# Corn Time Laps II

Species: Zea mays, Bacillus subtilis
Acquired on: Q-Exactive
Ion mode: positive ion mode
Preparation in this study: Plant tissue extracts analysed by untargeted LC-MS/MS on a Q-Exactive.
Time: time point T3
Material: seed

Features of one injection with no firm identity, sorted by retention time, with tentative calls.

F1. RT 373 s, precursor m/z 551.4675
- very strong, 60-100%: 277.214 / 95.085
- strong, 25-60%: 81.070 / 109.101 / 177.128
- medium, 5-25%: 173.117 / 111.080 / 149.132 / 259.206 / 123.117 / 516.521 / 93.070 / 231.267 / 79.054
Tentative composition C34H63O5+. This scan alone may not settle the call. Estimated probability 0.66.
Fragment ions: m/z 79.054 C6H7+; m/z 81.070 C6H9+; m/z 93.070 C7H9+; m/z 95.085 C7H11+; m/z 109.101 C8H13+; m/z 111.080 C7H11O+; m/z 123.117 C9H15+; m/z 149.132 C11H17+; m/z 173.117 C9H17O3+; m/z 177.128 C12H17O+; m/z 259.206 C18H27O+

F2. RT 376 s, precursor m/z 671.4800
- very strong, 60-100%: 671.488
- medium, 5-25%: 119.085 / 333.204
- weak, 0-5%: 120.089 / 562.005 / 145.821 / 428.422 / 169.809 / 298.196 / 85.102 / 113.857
Fragments with one fitting formula: 119.085 C9H11+, 85.102 C6H13+.

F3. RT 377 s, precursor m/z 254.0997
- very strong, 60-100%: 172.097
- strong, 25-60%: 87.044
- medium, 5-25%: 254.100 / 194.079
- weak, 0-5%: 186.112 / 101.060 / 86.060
Tentatively 2-[acetyl(2-acetyloxyethyl)amino]ethyl acetate, CC(=O)OCCN(CCOC(C)=O)C(C)=O (C10H17NO5, [M+Na]+). Estimated probability 0.65.
Fragment ions: m/z 87.044 C4H7O2+; m/z 172.097 C8H14NO3+; m/z 186.112 C9H16NO3+; m/z 194.079 C8H13NNaO3+; m/z 254.100 C10H17NNaO5+ precursor
Structure candidates for C10H17NO5 [M+Na]+, most likely first: 2-[acetyl(2-acetyloxyethyl)amino]ethyl acetate, CC(=O)OCCN(CCOC(C)=O)C(C)=O, p=65%; other, p=35%

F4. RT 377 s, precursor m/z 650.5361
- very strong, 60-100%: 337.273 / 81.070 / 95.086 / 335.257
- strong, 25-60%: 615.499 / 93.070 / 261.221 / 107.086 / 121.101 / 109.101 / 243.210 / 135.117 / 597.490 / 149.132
Tentative composition C39H72NO6+.
Fragment ions: m/z 81.070 C6H9+; m/z 93.070 C7H9+; m/z 95.086 C7H11+; m/z 107.086 C8H11+; m/z 109.101 C8H13+; m/z 121.101 C9H13+; m/z 135.117 C10H15+; m/z 149.132 C11H17+; m/z 243.210 C18H27+; m/z 261.221 C18H29O+; m/z 335.257 C21H35O3+; m/z 337.273 C21H37O3+; m/z 597.490 C39H65O4+; m/z 615.499 C39H67O5+

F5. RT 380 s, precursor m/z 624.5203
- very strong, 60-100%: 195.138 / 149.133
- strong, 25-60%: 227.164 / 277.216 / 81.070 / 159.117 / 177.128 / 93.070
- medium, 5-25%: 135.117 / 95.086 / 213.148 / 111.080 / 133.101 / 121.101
C37H70NO6+; most likely C37H66O6 as [M+NH4]+. No structure assigned. Estimated probability 0.80.
Fragment ions: m/z 81.070 C6H9+; m/z 93.070 C7H9+; m/z 95.086 C7H11+; m/z 111.080 C7H11O+; m/z 121.101 C9H13+; m/z 133.101 C10H13+; m/z 135.117 C10H15+; m/z 149.133 C11H17+; m/z 159.117 C12H15+; m/z 177.128 C12H17O+; m/z 195.138 C12H19O2+; m/z 213.148 C12H21O3+; m/z 227.164 C13H23O3+; m/z 277.216 C18H29O2+

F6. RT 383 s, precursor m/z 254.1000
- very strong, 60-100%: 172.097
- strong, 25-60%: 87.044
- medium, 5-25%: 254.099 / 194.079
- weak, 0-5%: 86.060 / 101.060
Tentatively 2-[acetyl(2-acetyloxyethyl)amino]ethyl acetate, CC(=O)OCCN(CCOC(C)=O)C(C)=O (C10H17NO5, [M+Na]+). Class: Carboxylic acids and derivatives. Estimated probability 0.65.
Fragment ions: m/z 87.044 C4H7O2+; m/z 172.097 C8H14NO3+; m/z 194.079 C8H13NNaO3+; m/z 254.099 C10H17NNaO5+ precursor
Structure candidates for C10H17NO5 [M+Na]+, most likely first: 2-[acetyl(2-acetyloxyethyl)amino]ethyl acetate, CC(=O)OCCN(CCOC(C)=O)C(C)=O, p=65%; other, p=35%

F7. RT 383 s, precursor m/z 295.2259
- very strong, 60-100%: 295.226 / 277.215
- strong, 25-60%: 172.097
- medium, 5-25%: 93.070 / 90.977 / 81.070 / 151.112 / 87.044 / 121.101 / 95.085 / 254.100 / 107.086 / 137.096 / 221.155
C18H31O3+; most likely C18H30O3 as [M+H]+. No structure assigned. Estimated probability 0.84.
Fragment ions: m/z 81.070 C6H9+; m/z 87.044 C4H7O2+; m/z 93.070 C7H9+; m/z 95.085 C7H11+; m/z 107.086 C8H11+; m/z 121.101 C9H13+; m/z 137.096 C9H13O+; m/z 151.112 C10H15O+; m/z 221.155 C14H21O2+; m/z 277.215 C18H29O2+; m/z 295.226 C18H31O3+ precursor

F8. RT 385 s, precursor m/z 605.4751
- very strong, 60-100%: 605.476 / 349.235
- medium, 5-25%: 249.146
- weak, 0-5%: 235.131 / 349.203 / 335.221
Tentative composition C35H66NaO6+.
Fragment ions: m/z 249.146 C13H22NaO3+; m/z 349.235 C19H34NaO4+; m/z 605.476 C35H66NaO6+ precursor

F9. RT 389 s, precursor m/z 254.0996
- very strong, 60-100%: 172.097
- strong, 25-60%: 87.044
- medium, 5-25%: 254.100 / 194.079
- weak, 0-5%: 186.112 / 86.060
Tentatively 2-[acetyl(2-acetyloxyethyl)amino]ethyl acetate, CC(=O)OCCN(CCOC(C)=O)C(C)=O (C10H17NO5, [M+Na]+). Estimated probability 0.65.
Fragment ions: m/z 87.044 C4H7O2+; m/z 172.097 C8H14NO3+; m/z 194.079 C8H13NNaO3+; m/z 254.100 C10H17NNaO5+ precursor
Structure candidates for C10H17NO5 [M+Na]+, most likely first: 2-[acetyl(2-acetyloxyethyl)amino]ethyl acetate, CC(=O)OCCN(CCOC(C)=O)C(C)=O, p=65%; other, p=35%

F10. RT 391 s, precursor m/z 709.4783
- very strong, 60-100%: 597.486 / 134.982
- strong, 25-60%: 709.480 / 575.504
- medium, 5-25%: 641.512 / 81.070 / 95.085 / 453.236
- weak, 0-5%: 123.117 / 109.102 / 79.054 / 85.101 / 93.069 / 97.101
C38H71NaO8P+; most likely C38H71O8P as [M+Na]+. No structure assigned. Class: Glycerophospholipids. Estimated probability 0.99.
Fragment ions: m/z 81.070 C6H9+; m/z 95.085 C7H11+; m/z 134.982 CH5NaO4P+; m/z 453.236 C22H39NaO6P+; m/z 709.480 C38H71NaO8P+ precursor
Structure candidates for C38H71O8P [M+Na]+, most likely first: CCCCCC=CCC=CCCCCCCCC(=O)OC(COC(=O)CCCCCCCCCCCCCCC)COP(=O)(O)OC, p=30%; CCCCCC=CCC=CCCCCCCCC(=O)OCC(COP(=O)(O)OC)OC(=O)CCCCCCCCCCCCCCC (in silico), p=5%; CCCCCCC=CCC=CCCCCCCCC(=O)OC(COC(=O)CCCCCCCCCCCCCC)COP(=O)(O)OC, p=4%; CCCCCC=CCC=CCCCCCCCCCC(=O)OC(COC(=O)CCCCCCCCCCCCC)COP(=O)(O)OC, p=3%; other, p=58%

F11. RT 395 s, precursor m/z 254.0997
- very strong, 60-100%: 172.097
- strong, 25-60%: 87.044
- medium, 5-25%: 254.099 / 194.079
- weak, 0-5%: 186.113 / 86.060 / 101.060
Tentatively 2-[acetyl(2-acetyloxyethyl)amino]ethyl acetate, CC(=O)OCCN(CCOC(C)=O)C(C)=O (C10H17NO5, [M+Na]+). Estimated probability 0.65.
Fragment ions: m/z 87.044 C4H7O2+; m/z 172.097 C8H14NO3+; m/z 194.079 C8H13NNaO3+; m/z 254.099 C10H17NNaO5+ precursor
Structure candidates for C10H17NO5 [M+Na]+, most likely first: 2-[acetyl(2-acetyloxyethyl)amino]ethyl acetate, CC(=O)OCCN(CCOC(C)=O)C(C)=O, p=65%; other, p=35%

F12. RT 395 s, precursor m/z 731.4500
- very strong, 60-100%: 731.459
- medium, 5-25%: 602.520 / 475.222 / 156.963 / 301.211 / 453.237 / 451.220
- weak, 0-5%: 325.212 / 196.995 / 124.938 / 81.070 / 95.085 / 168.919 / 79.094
Fragments with one fitting formula: 95.085 C7H11+, 81.070 C6H9+.

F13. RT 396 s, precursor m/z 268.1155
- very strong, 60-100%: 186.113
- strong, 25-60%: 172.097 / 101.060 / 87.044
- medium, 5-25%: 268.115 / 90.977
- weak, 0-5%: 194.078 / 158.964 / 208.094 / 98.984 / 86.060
C11H19NNaO5+; most likely C11H19NO5 as [M+Na]+. No structure assigned. Another ion of the same compound would help confirm this. Estimated probability 0.73.
Fragment ions: m/z 87.044 C4H7O2+; m/z 101.060 C5H9O2+; m/z 172.097 C8H14NO3+; m/z 186.113 C9H16NO3+; m/z 268.115 C11H19NNaO5+ precursor

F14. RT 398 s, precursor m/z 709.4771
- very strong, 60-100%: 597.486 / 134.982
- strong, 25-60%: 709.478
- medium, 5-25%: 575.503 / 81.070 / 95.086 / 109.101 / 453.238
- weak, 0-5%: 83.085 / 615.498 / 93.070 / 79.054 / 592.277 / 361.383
C38H71NaO8P+; most likely C38H71O8P as [M+Na]+. No structure assigned. Estimated probability 0.99.
Fragment ions: m/z 81.070 C6H9+; m/z 95.086 C7H11+; m/z 109.101 C8H13+; m/z 134.982 CH5NaO4P+; m/z 453.238 C22H39NaO6P+; m/z 709.478 C38H71NaO8P+ precursor
Structure candidates for C38H71O8P [M+Na]+, most likely first: CCCCCC=CCC=CCCCCCCCC(=O)OC(COC(=O)CCCCCCCCCCCCCCC)COP(=O)(O)OC, p=30%; CCCCCC=CCC=CCCCCCCCC(=O)OCC(COP(=O)(O)OC)OC(=O)CCCCCCCCCCCCCCC (in silico), p=5%; CCCCCCC=CCC=CCCCCCCCC(=O)OC(COC(=O)CCCCCCCCCCCCCC)COP(=O)(O)OC, p=4%; CCCCCC=CCC=CCCCCCCCCCC(=O)OC(COC(=O)CCCCCCCCCCCCC)COP(=O)(O)OC, p=3%; other, p=58%

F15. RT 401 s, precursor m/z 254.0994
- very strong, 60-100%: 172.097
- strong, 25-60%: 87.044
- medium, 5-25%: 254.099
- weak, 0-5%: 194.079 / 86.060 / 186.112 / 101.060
Tentatively 2-[acetyl(2-acetyloxyethyl)amino]ethyl acetate, CC(=O)OCCN(CCOC(C)=O)C(C)=O (C10H17NO5, [M+Na]+). Estimated probability 0.65.
Fragment ions: m/z 87.044 C4H7O2+; m/z 172.097 C8H14NO3+; m/z 194.079 C8H13NNaO3+; m/z 254.099 C10H17NNaO5+ precursor
Structure candidates for C10H17NO5 [M+Na]+, most likely first: 2-[acetyl(2-acetyloxyethyl)amino]ethyl acetate, CC(=O)OCCN(CCOC(C)=O)C(C)=O, p=65%; other, p=35%

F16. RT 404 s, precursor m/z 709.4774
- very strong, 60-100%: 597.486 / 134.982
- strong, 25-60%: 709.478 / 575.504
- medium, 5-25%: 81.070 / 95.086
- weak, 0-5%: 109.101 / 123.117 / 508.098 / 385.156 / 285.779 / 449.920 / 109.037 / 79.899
C38H71NaO8P+; most likely C38H71O8P as [M+Na]+. No structure assigned. Estimated probability 0.98.
Fragment ions: m/z 81.070 C6H9+; m/z 95.086 C7H11+; m/z 134.982 CH5NaO4P+; m/z 709.478 C38H71NaO8P+ precursor
Structure candidates for C38H71O8P [M+Na]+, most likely first: CCCCCC=CCC=CCCCCCCCC(=O)OC(COC(=O)CCCCCCCCCCCCCCC)COP(=O)(O)OC, p=30%; CCCCCC=CCC=CCCCCCCCC(=O)OCC(COP(=O)(O)OC)OC(=O)CCCCCCCCCCCCCCC (in silico), p=5%; CCCCCCC=CCC=CCCCCCCCC(=O)OC(COC(=O)CCCCCCCCCCCCCC)COP(=O)(O)OC, p=4%; CCCCCC=CCC=CCCCCCCCCCC(=O)OC(COC(=O)CCCCCCCCCCCCC)COP(=O)(O)OC, p=3%; other, p=58%

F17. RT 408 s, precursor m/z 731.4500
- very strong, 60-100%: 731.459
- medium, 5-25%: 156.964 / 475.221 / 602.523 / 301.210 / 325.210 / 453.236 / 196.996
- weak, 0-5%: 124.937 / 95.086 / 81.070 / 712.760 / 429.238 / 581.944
Fragments with one fitting formula: 95.086 C7H11+, 81.070 C6H9+.

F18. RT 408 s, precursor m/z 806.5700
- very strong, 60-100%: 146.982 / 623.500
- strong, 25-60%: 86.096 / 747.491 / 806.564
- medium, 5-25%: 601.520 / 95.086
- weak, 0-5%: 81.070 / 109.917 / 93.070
Tentative composition C44H82NNaO8P+. Estimated probability 0.63.
Fragment ions: m/z 81.070 C6H9+; m/z 86.096 C5H12N+; m/z 93.070 C7H9+; m/z 95.086 C7H11+; m/z 146.982 C2H5NaO4P+; m/z 747.491 C41H73NaO8P+; m/z 806.564 C44H82NNaO8P+ precursor

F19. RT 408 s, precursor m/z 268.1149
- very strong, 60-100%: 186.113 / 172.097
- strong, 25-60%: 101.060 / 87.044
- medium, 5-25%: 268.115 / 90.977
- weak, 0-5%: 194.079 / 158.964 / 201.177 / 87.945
C11H19NNaO5+; most likely C11H19NO5 as [M+Na]+. No structure assigned. Class: Carboxylic acids and derivatives. Another ion of the same compound would help confirm this. Estimated probability 0.78.
Fragment ions: m/z 87.044 C4H7O2+; m/z 101.060 C5H9O2+; m/z 172.097 C8H14NO3+; m/z 186.113 C9H16NO3+; m/z 268.115 C11H19NNaO5+ precursor

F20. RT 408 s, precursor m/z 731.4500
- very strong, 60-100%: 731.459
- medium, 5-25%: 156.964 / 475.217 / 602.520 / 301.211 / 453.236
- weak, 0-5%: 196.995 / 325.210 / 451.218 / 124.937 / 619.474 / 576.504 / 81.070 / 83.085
Fragments with one fitting formula: 83.085 C6H11+, 81.070 C6H9+.

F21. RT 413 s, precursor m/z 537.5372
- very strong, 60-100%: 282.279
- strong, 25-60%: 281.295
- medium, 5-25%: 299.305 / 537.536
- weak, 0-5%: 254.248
[M+H]+ of C34H68N2O2; probably N-[2-(hexadecanoylamino)ethyl]hexadecanamide, CCCCCCCCCCCCCCCC(=O)NCCNC(=O)CCCCCCCCCCCCCCC or a near isomer. Estimated probability 0.73.
Fragment ions: m/z 281.295 C18H37N2+; m/z 282.279 C18H36NO+; m/z 299.305 C18H39N2O+; m/z 537.536 C34H69N2O2+ precursor
Structure candidates for C34H68N2O2 [M+H]+, most likely first: N-[2-(hexadecanoylamino)ethyl]hexadecanamide, CCCCCCCCCCCCCCCC(=O)NCCNC(=O)CCCCCCCCCCCCCCC, p=73%; 2-hexyl-N-[2-(2-hexyldecanoylamino)ethyl]decanamide, CCCCCCCCC(CCCCCC)C(=O)NCCNC(=O)C(CCCCCC)CCCCCCCC, p=4%; other, p=23%

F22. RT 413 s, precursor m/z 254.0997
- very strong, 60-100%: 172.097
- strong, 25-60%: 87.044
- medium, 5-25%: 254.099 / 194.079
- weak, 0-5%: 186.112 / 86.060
Tentatively 2-[acetyl(2-acetyloxyethyl)amino]ethyl acetate, CC(=O)OCCN(CCOC(C)=O)C(C)=O (C10H17NO5, [M+Na]+). Estimated probability 0.65.
Fragment ions: m/z 87.044 C4H7O2+; m/z 172.097 C8H14NO3+; m/z 194.079 C8H13NNaO3+; m/z 254.099 C10H17NNaO5+ precursor
Structure candidates for C10H17NO5 [M+Na]+, most likely first: 2-[acetyl(2-acetyloxyethyl)amino]ethyl acetate, CC(=O)OCCN(CCOC(C)=O)C(C)=O, p=65%; other, p=35%

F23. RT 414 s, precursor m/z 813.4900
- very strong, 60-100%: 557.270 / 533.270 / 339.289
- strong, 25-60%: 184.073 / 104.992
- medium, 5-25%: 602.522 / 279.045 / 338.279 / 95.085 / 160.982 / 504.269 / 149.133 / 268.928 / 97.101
Fragments with one fitting formula: 149.133 C11H17+, 97.101 C7H13+, 95.085 C7H11+.

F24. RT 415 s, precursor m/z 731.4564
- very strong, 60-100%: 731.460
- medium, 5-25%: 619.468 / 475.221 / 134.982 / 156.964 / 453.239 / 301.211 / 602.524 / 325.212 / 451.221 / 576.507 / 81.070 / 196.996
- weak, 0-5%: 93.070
Fragments with one fitting formula: 93.070 C7H9+, 81.070 C6H9+.

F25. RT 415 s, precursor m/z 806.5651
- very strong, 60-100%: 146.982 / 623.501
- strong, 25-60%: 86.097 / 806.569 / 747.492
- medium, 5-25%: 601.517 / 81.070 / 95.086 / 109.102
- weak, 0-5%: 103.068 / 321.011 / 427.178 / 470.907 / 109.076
Tentative composition C44H82NNaO8P+. Estimated probability 0.63.
Fragment ions: m/z 81.070 C6H9+; m/z 86.097 C5H12N+; m/z 95.086 C7H11+; m/z 109.102 C8H13+; m/z 146.982 C2H5NaO4P+; m/z 747.492 C41H73NaO8P+; m/z 806.569 C44H82NNaO8P+ precursor

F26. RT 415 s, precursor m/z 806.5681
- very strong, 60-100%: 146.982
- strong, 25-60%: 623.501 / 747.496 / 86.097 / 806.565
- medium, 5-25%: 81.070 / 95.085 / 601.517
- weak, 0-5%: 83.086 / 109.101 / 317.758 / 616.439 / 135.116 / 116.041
Tentative composition C44H82NNaO8P+. Estimated probability 0.63.
Fragment ions: m/z 81.070 C6H9+; m/z 83.086 C6H11+; m/z 86.097 C5H12N+; m/z 95.085 C7H11+; m/z 146.982 C2H5NaO4P+; m/z 747.496 C41H73NaO8P+; m/z 806.565 C44H82NNaO8P+ precursor

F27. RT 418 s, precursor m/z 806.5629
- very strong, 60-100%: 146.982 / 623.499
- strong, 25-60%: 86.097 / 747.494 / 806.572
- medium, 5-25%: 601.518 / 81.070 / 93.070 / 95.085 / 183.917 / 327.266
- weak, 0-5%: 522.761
Tentative composition C44H82NNaO8P+. Estimated probability 0.63.
Fragment ions: m/z 81.070 C6H9+; m/z 86.097 C5H12N+; m/z 93.070 C7H9+; m/z 95.085 C7H11+; m/z 146.982 C2H5NaO4P+; m/z 327.266 C21H36NaO+; m/z 747.494 C41H73NaO8P+; m/z 806.572 C44H82NNaO8P+ precursor

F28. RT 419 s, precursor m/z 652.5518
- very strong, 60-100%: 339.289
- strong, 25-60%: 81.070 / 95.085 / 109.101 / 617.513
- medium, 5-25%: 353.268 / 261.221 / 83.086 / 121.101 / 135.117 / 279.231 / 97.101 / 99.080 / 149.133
Tentative composition C39H74NO6+.
Fragment ions: m/z 81.070 C6H9+; m/z 83.086 C6H11+; m/z 95.085 C7H11+; m/z 97.101 C7H13+; m/z 99.080 C6H11O+; m/z 109.101 C8H13+; m/z 121.101 C9H13+; m/z 135.117 C10H15+; m/z 149.133 C11H17+; m/z 261.221 C18H29O+; m/z 279.231 C18H31O2+; m/z 339.289 C21H39O3+; m/z 353.268 C21H37O4+; m/z 617.513 C39H69O5+

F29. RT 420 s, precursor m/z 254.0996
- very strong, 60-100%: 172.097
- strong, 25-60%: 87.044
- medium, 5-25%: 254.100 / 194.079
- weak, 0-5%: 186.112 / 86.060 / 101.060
Tentatively 2-[acetyl(2-acetyloxyethyl)amino]ethyl acetate, CC(=O)OCCN(CCOC(C)=O)C(C)=O (C10H17NO5, [M+Na]+). Estimated probability 0.65.
Fragment ions: m/z 87.044 C4H7O2+; m/z 172.097 C8H14NO3+; m/z 194.079 C8H13NNaO3+; m/z 254.100 C10H17NNaO5+ precursor
Structure candidates for C10H17NO5 [M+Na]+, most likely first: 2-[acetyl(2-acetyloxyethyl)amino]ethyl acetate, CC(=O)OCCN(CCOC(C)=O)C(C)=O, p=65%; other, p=35%
